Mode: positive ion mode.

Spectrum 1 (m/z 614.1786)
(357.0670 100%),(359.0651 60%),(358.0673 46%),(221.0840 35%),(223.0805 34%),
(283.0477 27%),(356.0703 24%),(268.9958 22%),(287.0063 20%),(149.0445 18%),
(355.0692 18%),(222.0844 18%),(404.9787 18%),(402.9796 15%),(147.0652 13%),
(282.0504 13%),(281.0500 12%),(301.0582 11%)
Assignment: Formula candidates: C29H32N3O10S+ (score 0.11, explains 96%). It comes off at 1249 s.

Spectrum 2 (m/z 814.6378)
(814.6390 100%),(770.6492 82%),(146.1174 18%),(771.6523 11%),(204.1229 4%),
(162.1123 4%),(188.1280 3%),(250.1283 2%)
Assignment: Precursor loses CO2 to 770.6492. By mass alone: 162.1123 C7H16NO3+, 146.1174 C7H16NO2+. It comes off at 1250 s.

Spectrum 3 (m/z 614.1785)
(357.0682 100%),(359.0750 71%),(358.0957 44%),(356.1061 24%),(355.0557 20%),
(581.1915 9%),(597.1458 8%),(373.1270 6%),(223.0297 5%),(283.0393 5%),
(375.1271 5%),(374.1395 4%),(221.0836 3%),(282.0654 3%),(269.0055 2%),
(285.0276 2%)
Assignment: Formula candidates: C29H32N3O10S+ (score 0.10, explains 91%). It comes off at 1258 s.

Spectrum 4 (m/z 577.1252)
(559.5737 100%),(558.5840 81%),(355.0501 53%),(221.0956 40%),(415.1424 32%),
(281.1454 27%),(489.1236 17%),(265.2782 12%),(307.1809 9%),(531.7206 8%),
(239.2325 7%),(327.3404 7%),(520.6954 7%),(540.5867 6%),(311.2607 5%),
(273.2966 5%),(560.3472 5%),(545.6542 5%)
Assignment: Reads as siloxane background ion. A better scan would help confirm this. It comes off at 1259 s.

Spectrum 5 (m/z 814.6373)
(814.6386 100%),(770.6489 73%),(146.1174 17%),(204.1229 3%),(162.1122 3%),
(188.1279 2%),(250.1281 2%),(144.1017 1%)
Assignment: Precursor loses CO2 to 770.6489. By mass alone: 146.1174 C7H16NO2+. It comes off at 1259 s.

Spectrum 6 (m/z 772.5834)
(184.0729 100%) C5H15NO4P+,(504.3881 2%)
Assignment: Ion C43H83NO8P+, likely [M+H]+ of C43H82NO8P; structure open. Class: Glycerophospholipids. It comes off at 1259 s.

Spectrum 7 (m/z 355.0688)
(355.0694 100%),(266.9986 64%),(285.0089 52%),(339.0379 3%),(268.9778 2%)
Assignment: Reads as siloxane background ion. It comes off at 1261 s.

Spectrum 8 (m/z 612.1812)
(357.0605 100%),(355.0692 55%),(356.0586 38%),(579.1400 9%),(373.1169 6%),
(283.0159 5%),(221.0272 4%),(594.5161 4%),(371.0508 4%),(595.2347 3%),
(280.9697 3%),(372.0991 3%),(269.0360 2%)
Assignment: Reads as siloxane background ion. A better scan would help confirm this. It comes off at 1266 s.

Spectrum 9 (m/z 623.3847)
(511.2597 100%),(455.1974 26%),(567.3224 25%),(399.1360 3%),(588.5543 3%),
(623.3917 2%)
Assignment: Precursor loses C4H8 to 567.3224. Formula candidates: C38H56O5P+ (score 0.83, explains 85%). If right, neutral C38H55O5P, [M+H]+. Under C38H56O5P+: fragment formulas: 567.3224 C34H48O5P+, 511.2597 C30H40O5P+, 455.1974 C26H32O5P+. It comes off at 1268 s.

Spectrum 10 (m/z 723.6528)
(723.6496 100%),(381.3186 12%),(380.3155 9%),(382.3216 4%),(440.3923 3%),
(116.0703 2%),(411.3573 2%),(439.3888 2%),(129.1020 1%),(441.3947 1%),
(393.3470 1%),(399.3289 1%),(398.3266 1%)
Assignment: By mass alone: 129.1020 C6H13N2O+, 116.0703 C5H10NO2+. It comes off at 1273 s.

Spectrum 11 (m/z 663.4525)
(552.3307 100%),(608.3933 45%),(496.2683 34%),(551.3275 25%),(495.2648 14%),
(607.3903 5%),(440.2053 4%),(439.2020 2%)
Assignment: Ion C42H64O4P+, likely [M+H]+ of C42H63O4P; structure open. Much of the strong signal is not assigned to this ion. It comes off at 1277 s.

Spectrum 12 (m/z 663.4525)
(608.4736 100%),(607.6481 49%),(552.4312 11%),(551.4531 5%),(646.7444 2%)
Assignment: Best ion formula, uncertain: C42H64O4P+. A better scan would help confirm this. Much of the strong signal is not assigned to this ion. It comes off at 1277 s.

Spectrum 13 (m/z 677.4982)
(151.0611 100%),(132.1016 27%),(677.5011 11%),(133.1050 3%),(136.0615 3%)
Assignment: By mass alone: 151.0611 C6H7N4O+, 132.1016 C6H14NO2+. It comes off at 1281 s.

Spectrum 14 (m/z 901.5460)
(605.2377 100%) C35H33N4O6+,(545.2172 75%) C33H29N4O4+,(901.5428 54%) C55H73N4O7+ precursor,(873.5516 35%) C54H73N4O6+ (loss of CO),(573.2118 34%) C34H29N4O5+,
(623.2469 22%) C35H35N4O7+,(855.5394 13%) C54H71N4O5+ (loss of CH2O2),(529.2224 9%),(563.2252 8%) C33H31N4O5+,(595.2572 6%),
(555.2032 5%),(517.2234 5%) C32H29N4O3+,(842.5087 4%) C53H68N3O6+ (loss of C2H5NO),(883.5536 4%),(562.2167 4%),
(622.2405 4%),(577.2500 4%),(823.5114 3%)
Assignment: Best ion formula, uncertain: C55H73N4O7+. It comes off at 1283 s.
Possible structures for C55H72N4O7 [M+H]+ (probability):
- C=Cc1c(C)c2cc3nc(c4c5[nH]c(cc6nc(cc1[nH]2)C(C=O)=C6CC)c(C)c5C(=O)C4(O)C(=O)OC)C(CCC(=O)OCC=C(C)CCCC(C)CCCC(C)CCCC(C)C)C3C, p=43%
- not listed, p=57%

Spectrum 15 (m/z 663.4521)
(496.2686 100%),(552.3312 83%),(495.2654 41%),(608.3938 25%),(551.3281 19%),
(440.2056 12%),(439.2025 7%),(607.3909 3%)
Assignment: Ion formula C42H64O4P+; adduct and structure open. It comes off at 1286 s.

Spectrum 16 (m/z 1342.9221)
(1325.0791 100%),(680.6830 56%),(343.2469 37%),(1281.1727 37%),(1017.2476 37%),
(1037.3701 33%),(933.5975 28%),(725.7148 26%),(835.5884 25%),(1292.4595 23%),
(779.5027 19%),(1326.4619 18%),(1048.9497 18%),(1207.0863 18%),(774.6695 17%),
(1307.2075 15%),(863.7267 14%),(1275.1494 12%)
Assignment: Ion formula C84H130NO8P2+; adduct and structure open. This ion alone may not settle the call. Much of the strong signal is not assigned to this ion. It comes off at 1286 s.

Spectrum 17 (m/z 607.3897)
(495.2649 100%) C30H40O4P+,(439.2021 38%) C26H32O4P+,(551.3281 14%) C34H48O4P+ (loss of C4H8),(383.1397 6%) C22H24O4P+
Assignment: Ion C38H56O4P+, likely [M+H]+ of C38H55O4P; structure open. Class: Organic phosphoric acids and derivatives. It comes off at 1288 s.
Possible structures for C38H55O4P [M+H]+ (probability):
- CC(C)(C)c1ccc(OP(=O)(Oc2ccc(C(C)(C)C)cc2C(C)(C)C)Oc2ccc(C(C)(C)C)cc2C(C)(C)C)cc1 (in silico), p=16%
- (2-tert-butylphenyl) bis(2,4-ditert-butylphenyl) phosphate, CC(C)(C)c1ccc(OP(=O)(Oc2ccccc2C(C)(C)C)Oc2ccc(C(C)(C)C)cc2C(C)(C)C)c(C(C)(C)C)c1, p=4%
- not listed, p=80%

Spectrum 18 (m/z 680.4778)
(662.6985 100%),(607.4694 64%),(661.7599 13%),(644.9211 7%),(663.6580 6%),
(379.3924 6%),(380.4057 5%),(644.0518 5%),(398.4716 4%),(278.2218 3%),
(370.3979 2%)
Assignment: Best ion formula, uncertain: C42H67NO4P+. This ion alone may not settle the call. It comes off at 1288 s.

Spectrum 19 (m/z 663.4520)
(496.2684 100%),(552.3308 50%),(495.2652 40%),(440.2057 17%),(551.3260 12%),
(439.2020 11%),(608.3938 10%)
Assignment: Best ion formula, uncertain: C42H64O4P+. A better scan would help confirm this. Much of the strong signal is not assigned to this ion. It comes off at 1295 s.

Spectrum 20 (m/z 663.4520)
(608.4330 100%) C39H61O3P+•,(607.5267 18%),(552.4079 16%),(551.4224 5%),(609.1724 3%)
Assignment: Tentatively Tris(2,4-di-tert-butylphenyl)phosphate, CC(C)(C)c1ccc(OP(=O)(Oc2ccc(C(C)(C)C)cc2C(C)(C)C)Oc2ccc(C(C)(C)C)cc2C(C)(C)C)c(C(C)(C)C)c1 (C42H63O4P, [M+H]+). A better scan would help confirm this. It comes off at 1295 s.
Possible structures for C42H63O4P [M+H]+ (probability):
- Tris(2,4-di-tert-butylphenyl)phosphate, CC(C)(C)c1ccc(OP(=O)(Oc2ccc(C(C)(C)C)cc2C(C)(C)C)Oc2ccc(C(C)(C)C)cc2C(C)(C)C)c(C(C)(C)C)c1, p=61%
- tris(3,5-ditert-butylphenyl) phosphate, CC(C)(C)c1cc(OP(=O)(Oc2cc(C(C)(C)C)cc(C(C)(C)C)c2)Oc2cc(C(C)(C)C)cc(C(C)(C)C)c2)cc(C(C)(C)C)c1, p=3%
- not listed, p=36%

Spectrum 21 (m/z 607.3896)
(495.2649 100%) C30H40O4P+,(439.2022 37%) C26H32O4P+,(551.3286 13%) C34H48O4P+ (loss of C4H8),(383.1399 6%) C22H24O4P+
Assignment: Ion C38H56O4P+, likely [M+H]+ of C38H55O4P; structure open. Class: Organic phosphoric acids and derivatives. It comes off at 1297 s.
Possible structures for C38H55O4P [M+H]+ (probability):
- CC(C)(C)c1ccc(OP(=O)(Oc2ccc(C(C)(C)C)cc2C(C)(C)C)Oc2ccc(C(C)(C)C)cc2C(C)(C)C)cc1 (in silico), p=16%
- (2-tert-butylphenyl) bis(2,4-ditert-butylphenyl) phosphate, CC(C)(C)c1ccc(OP(=O)(Oc2ccccc2C(C)(C)C)Oc2ccc(C(C)(C)C)cc2C(C)(C)C)c(C(C)(C)C)c1, p=4%
- not listed, p=80%

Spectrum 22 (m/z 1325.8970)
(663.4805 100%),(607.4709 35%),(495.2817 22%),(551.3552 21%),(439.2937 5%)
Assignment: Best ion formula, uncertain: C84H127O8P2+. This ion alone may not settle the call. Much of the strong signal is not assigned to this ion. It comes off at 1297 s.

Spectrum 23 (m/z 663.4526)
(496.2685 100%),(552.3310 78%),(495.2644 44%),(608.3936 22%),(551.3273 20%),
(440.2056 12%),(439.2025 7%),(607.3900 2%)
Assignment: Ion formula C42H64O4P+; adduct and structure open. It comes off at 1304 s.

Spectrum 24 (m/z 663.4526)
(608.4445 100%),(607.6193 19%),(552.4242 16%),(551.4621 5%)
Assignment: Ion formula C42H64O4P+; adduct and structure open. A better scan would help confirm this. Much of the strong signal is not assigned to this ion. It comes off at 1305 s.

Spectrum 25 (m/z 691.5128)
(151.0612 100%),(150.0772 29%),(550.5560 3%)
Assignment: By mass alone: 151.0612 C6H7N4O+, 150.0772 C6H8N5+. It comes off at 1306 s.

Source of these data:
Source given for the study: soil microbial community
Acquired on: LTQ Orbitrap Velos Pro
Run details: method: LC-MS/MS positive mode, reversed-phase lipidomics; time: 10 min after wet-up; material: arid grassland soil; treatment: rewetting with water to 19% gravimetric water
Project: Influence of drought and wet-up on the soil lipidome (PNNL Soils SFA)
Keywords: soil lipidomics, drought, wet-up
